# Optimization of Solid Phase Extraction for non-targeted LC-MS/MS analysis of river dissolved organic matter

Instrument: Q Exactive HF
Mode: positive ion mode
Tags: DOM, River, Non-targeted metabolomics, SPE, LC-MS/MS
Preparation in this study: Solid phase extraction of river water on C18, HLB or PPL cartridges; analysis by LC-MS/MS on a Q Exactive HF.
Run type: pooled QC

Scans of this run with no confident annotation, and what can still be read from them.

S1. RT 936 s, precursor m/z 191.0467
55.019 <71> C3H3O+
67.055 <2>
68.062 <3>
71.050 <8> C4H7O+
97.005 <3>
105.137 <2>
119.026 <2>
121.005 <5> C3H6O3P+ loss of C4H6O
135.020 <4> C4H8O3P+ loss of C3H4O
145.041 <6>
152.995 <2>
167.055 <13>
169.035 <4>
173.036 <60> C7H10O3P+ loss of H2O
176.118 <5>
191.047 <100> C7H12O4P+ (precursor)
Which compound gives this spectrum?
Ion formula probably C7H12O4P+.

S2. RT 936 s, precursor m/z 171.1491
50.040 <4>
55.055 <11> C4H7+
56.087 <4>
69.070 <7> C5H9+
72.045 <90> C3H6NO+ loss of C6H13N
72.993 <4>
73.047 <12>
83.086 <27> C6H11+ loss of C3H8N2O
89.071 <100> C3H9N2O+ loss of C6H10
91.058 <26>
97.076 <4> C5H9N2+ loss of C4H10O
114.073 <7>
130.068 <41>
171.149 <91> C9H19N2O+ (precursor)
Annotation?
[M+H]+ of C9H18N2O; a weak lead is 3-Cyclohexyl-1,1-dimethylurea, CN(C)C(=O)NC1CCCCC1 or something close to it.
Candidates for C9H18N2O [M+H]+, with the chance of each: 3-Cyclohexyl-1,1-dimethylurea, CN(C)C(=O)NC1CCCCC1 0.32; other 0.68

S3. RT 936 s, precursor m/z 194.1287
55.055 <5> C4H7+
71.050 <14> C4H7O+
82.065 <9> C5H8N+
84.081 <8> C5H10N+
97.005 <5>
100.076 <3> C5H10NO+ loss of C5H6N2
102.933 <6>
112.076 <20> C6H10NO+ loss of C4H6N2
152.930 <11>
153.102 <5> C8H13N2O+ loss of C2H3N
176.019 <9>
194.129 <100> C10H16N3O+ (precursor)
Best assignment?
Composition C10H16N3O+; not identified further. A better scan would help confirm this.

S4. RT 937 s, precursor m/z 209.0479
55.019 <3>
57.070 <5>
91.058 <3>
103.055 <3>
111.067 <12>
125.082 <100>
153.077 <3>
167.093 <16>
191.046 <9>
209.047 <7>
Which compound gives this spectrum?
No confident formula. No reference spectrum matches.

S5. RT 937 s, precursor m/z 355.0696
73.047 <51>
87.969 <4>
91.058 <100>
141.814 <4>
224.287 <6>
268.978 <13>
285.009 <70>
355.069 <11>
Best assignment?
Reads as siloxane background ion.

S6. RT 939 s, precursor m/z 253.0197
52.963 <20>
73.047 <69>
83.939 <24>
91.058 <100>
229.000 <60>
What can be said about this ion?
Reads as iron adduct ion (FeC7H17O4S+). A better scan would help confirm this.

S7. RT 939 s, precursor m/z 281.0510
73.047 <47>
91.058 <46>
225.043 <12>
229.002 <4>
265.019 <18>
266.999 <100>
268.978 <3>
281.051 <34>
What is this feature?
Reads as siloxane background ion.

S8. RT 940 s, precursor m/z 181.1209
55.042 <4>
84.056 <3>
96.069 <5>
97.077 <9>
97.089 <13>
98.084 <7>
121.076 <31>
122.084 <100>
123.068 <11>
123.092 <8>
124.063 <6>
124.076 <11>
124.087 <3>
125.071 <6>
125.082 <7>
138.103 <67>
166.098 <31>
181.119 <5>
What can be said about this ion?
No confident formula. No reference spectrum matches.

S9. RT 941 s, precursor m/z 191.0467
55.019 <68> C3H3O+
67.055 <2>
71.050 <7> C4H7O+
97.006 <4> CH6O3P+ loss of C6H6O
107.026 <3>
119.026 <2>
121.005 <3> C3H6O3P+ loss of C4H6O
135.021 <4> C4H8O3P+ loss of C3H4O
145.041 <7>
149.035 <3>
167.056 <11>
169.035 <5>
173.036 <64> C7H10O3P+ loss of H2O
176.118 <5>
191.047 <100> C7H12O4P+ (precursor)
What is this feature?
Ion formula probably C7H12O4P+.

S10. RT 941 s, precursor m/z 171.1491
55.055 <12> C4H7+
69.071 <6> C5H9+
72.045 <76> C3H6NO+ loss of C6H13N
73.048 <13>
83.086 <21> C6H11+ loss of C3H8N2O
89.071 <100> C3H9N2O+ loss of C6H10
91.058 <21>
114.074 <4>
130.068 <33>
171.149 <72> C9H19N2O+ (precursor)
Which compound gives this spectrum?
Ion C9H19N2O+, likely [M+H]+ of C9H18N2O; structure open.
Candidates for C9H18N2O [M+H]+, with the chance of each: 3-Cyclohexyl-1,1-dimethylurea, CN(C)C(=O)NC1CCCCC1 0.14; other 0.86

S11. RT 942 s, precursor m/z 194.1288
55.055 <3> C4H7+
56.022 <3>
71.050 <15> C4H7O+
82.066 <9> C5H8N+
84.081 <7> C5H10N+
102.933 <5>
112.076 <21> C6H10NO+ loss of C4H6N2
128.078 <3>
135.017 <3>
152.929 <10>
153.102 <8>
176.019 <8>
194.129 <100> C10H16N3O+ (precursor)
What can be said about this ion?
Ion formula probably C10H16N3O+. This spectrum alone may not be enough to confirm it.

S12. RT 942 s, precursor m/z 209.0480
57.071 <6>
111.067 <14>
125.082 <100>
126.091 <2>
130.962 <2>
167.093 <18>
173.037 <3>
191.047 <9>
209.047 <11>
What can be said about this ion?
No confident formula. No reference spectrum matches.

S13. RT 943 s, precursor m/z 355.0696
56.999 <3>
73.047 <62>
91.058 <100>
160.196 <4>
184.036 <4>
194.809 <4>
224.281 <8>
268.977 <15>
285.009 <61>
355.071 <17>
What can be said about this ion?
Reads as siloxane background ion.

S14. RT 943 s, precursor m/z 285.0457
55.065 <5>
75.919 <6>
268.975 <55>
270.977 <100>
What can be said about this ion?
Reads as inorganic or metal-containing ion. A better scan would help confirm this.

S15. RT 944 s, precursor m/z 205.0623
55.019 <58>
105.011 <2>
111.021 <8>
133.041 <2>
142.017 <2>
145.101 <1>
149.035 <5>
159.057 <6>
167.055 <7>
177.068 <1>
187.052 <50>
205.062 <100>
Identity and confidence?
Losses from the precursor: H2O to 187.052, CH2O2 to 159.057. No confident formula. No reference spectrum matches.
